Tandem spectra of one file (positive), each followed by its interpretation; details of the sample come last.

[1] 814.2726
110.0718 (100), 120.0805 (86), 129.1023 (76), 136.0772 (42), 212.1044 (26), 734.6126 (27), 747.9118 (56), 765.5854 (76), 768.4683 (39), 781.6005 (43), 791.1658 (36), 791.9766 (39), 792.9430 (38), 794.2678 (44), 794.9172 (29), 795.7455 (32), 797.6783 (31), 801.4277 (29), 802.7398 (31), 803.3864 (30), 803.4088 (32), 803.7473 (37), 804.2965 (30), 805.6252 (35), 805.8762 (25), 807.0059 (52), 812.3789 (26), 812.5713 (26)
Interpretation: Neutral losses: HF to 794.2678. Fragments with one fitting formula: 120.0805 C8H10N+. The spectrum may be mixed. Eluted at 14.4 min. Collision energy 15.

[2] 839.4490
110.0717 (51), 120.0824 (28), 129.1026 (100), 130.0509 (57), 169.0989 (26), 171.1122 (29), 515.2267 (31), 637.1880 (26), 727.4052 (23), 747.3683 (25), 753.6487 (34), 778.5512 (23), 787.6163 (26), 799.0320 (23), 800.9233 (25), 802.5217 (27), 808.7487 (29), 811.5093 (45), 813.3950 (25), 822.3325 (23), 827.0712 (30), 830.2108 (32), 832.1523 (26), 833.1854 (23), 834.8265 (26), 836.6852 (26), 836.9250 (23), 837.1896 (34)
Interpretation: Fragments with one fitting formula: 129.1026 C6H13N2O+. The spectrum may be mixed. Eluted at 14.4 min. Collision energy 15.

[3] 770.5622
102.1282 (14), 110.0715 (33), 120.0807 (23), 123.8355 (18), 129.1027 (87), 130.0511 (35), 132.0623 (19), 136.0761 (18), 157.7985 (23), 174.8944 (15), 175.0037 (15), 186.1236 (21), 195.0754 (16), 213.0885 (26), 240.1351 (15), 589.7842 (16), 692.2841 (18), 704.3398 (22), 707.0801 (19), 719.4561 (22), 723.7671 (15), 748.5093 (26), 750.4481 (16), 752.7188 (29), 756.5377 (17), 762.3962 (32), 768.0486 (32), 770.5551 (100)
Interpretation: Reads as multiply charged ion. Another ion of the same compound would help confirm this. Estimated probability 0.90. The spectrum may be mixed. Eluted at 14.4 min. Collision energy 15.

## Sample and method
Acquired on: Waters SYNAPT G2-S
